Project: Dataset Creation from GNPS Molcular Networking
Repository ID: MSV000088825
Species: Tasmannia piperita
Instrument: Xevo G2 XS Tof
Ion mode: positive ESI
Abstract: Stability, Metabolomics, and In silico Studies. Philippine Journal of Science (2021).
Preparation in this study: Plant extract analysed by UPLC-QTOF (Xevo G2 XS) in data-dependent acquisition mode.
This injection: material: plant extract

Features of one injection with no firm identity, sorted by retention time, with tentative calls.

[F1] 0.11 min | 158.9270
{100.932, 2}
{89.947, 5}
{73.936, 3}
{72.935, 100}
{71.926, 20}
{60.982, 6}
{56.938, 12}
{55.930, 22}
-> Likely inorganic or metal-containing ion. Estimated probability 0.80.

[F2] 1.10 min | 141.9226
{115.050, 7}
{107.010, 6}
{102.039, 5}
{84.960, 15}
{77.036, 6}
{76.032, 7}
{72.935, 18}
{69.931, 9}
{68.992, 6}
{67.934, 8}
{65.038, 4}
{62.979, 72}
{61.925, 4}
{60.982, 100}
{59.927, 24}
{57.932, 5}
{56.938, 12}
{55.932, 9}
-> Likely inorganic or metal-containing ion. This scan alone may not settle the call. Estimated probability 0.78.

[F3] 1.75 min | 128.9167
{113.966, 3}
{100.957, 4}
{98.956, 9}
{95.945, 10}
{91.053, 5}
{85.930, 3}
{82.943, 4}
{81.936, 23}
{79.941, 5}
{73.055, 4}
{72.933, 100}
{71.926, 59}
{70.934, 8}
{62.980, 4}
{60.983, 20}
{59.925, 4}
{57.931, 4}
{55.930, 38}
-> Likely inorganic or metal-containing ion. This scan alone may not settle the call. Estimated probability 0.78.

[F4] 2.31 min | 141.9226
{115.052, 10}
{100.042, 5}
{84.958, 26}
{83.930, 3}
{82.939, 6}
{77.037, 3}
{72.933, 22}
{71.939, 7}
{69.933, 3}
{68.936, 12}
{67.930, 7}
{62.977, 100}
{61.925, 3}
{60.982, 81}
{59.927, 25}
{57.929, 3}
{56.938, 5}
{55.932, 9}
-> Likely inorganic or metal-containing ion. This scan alone may not settle the call. Estimated probability 0.78.

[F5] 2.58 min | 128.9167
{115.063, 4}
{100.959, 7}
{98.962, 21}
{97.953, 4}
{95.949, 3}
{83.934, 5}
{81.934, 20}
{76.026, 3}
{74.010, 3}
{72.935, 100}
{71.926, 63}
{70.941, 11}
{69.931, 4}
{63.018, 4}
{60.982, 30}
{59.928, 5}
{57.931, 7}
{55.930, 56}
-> Likely inorganic or metal-containing ion. This scan alone may not settle the call. Estimated probability 0.78.

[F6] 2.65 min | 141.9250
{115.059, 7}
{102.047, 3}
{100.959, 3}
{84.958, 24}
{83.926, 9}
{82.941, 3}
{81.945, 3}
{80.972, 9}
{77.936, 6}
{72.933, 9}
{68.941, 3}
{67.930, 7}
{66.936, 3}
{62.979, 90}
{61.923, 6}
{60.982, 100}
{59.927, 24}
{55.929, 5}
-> Likely inorganic or metal-containing ion. Estimated probability 0.80.

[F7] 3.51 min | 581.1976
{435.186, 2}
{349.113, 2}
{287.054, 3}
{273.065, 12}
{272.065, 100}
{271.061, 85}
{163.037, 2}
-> Ranked ion formulas (unconfirmed): C29H34NaO11+ 0.42. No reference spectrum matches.

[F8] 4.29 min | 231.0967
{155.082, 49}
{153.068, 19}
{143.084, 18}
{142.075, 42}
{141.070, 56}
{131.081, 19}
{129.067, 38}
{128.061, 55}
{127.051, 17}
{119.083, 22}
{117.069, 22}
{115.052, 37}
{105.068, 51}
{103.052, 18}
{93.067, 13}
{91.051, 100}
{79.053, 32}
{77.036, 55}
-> No confident formula. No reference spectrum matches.

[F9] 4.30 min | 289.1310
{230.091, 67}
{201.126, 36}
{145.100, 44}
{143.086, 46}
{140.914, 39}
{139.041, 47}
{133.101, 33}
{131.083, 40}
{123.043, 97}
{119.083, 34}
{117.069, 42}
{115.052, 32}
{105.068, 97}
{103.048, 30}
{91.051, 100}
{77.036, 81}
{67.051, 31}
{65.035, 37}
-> No confident formula. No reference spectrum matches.

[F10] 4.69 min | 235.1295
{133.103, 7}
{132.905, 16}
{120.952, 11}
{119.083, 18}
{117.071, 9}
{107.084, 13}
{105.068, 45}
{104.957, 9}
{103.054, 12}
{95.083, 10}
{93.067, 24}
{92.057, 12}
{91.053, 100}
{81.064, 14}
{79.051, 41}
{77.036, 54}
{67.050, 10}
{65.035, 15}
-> C12H20NaO3+; most likely C12H20O3 as [M+Na]+. No structure assigned. Estimated probability 0.73.
Annotated peaks: 103.054: C8H7+ (C4H13NaO3 lost); 117.071: C9H9+ (C3H11NaO3 lost)

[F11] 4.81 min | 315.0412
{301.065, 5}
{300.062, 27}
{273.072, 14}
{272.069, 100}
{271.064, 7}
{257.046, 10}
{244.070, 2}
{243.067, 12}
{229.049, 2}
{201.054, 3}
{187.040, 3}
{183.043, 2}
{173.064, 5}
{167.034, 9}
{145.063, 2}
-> Likely metal adduct ion. Estimated probability 0.58.

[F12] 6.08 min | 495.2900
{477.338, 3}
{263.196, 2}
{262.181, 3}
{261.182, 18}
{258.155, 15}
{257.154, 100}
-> Ranked ion formulas (unconfirmed): C22H43N2O10+ 0.10. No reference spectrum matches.

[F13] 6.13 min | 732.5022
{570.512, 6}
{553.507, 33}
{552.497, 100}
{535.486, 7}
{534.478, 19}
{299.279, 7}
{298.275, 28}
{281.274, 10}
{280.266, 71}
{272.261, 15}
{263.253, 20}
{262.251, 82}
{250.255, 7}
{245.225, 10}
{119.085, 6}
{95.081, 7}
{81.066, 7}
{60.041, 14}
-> No confident formula. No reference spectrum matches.

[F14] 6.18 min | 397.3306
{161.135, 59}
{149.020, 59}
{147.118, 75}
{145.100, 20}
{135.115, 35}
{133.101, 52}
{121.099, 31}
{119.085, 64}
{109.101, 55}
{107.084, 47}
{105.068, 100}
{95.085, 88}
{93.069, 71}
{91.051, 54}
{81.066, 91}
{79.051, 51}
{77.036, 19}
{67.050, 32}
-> Ion formula probably C24H45O4+. This spectrum alone may not be enough to confirm it. Much of the strong signal is not assigned to this ion.

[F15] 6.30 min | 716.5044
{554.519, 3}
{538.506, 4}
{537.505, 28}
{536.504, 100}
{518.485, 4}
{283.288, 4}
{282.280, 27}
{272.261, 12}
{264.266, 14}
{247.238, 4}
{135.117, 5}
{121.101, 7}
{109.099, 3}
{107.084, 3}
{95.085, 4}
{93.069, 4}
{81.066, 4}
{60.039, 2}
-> Ranked ion formulas (unconfirmed): C40H71NNaO8+ 0.09. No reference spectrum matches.
